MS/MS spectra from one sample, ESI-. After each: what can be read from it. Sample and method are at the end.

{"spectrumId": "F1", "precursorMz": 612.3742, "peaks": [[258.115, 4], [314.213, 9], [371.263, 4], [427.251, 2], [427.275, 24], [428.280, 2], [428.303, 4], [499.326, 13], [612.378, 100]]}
Candidate ion formulas, none certain: C32H54NO10-, score 0.28. RT = 302 s Collision energy 30.

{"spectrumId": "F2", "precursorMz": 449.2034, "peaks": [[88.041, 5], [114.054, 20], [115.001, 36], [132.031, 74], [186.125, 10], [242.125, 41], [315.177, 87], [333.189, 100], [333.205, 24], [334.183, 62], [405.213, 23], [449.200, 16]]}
Candidate ion formulas, none certain: C21H29N4O7-, score 0.20. Neutral losses: CO2 to 405.213. Low-mass fragments fit 88.041 C3H6NO2-. RT = 303 s Collision energy 30.

{"spectrumId": "F3", "precursorMz": 629.3327, "peaks": [[114.054, 4], [498.230, 9], [567.311, 8], [585.307, 8, "C33H45O9- (C2H4O lost)"], [585.341, 6, "C34H49O8- (CO2 lost)"], [599.309, 4], [611.320, 4, "C35H47O9- (H2O lost)"], [629.337, 100, "C35H49O10- (precursor)"]]}
Ion C35H49O10-, likely [M-H]- of C35H50O10; structure open. This scan alone may not settle the call. Confidence 0.76. RT = 305 s Collision energy 30.
Candidates for C35H50O10 [M-H]-, with the chance of each: CC(C)C(C)C(O)C1OC2CC3(O)C4=CC(=O)C5C(c6ccc(O)c(O)c6)C(O)C(O)CC5(C)C4CCC3(C)C2C1(O)CCO (0.30); CC(C)C(C)C(O)C1OC2CC3(O)C4=CC(=O)C5C(c6cc(O)cc(O)c6)C(O)C(O)CC5(C)C4CCC3(C)C2C1(O)CCO (0.14); something else (0.56)

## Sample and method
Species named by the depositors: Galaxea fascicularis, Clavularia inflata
Acquired on: ABI Sciex 6600 TripleTOF
Study design: Two symbiotic corals, the stony coral Galaxea fascicularis and the soft coral Clavularia inflata, were exposed to acute heat stress (33 °C for 72 h) or kept at 27 °C. Whole holobiont metabolomes were compared to identify lineage-specific thermal responses.
Treatment: control (27 °C)
Time: 72 h
Method: HILIC, negative mode
Material: whole coral holobiont
Project: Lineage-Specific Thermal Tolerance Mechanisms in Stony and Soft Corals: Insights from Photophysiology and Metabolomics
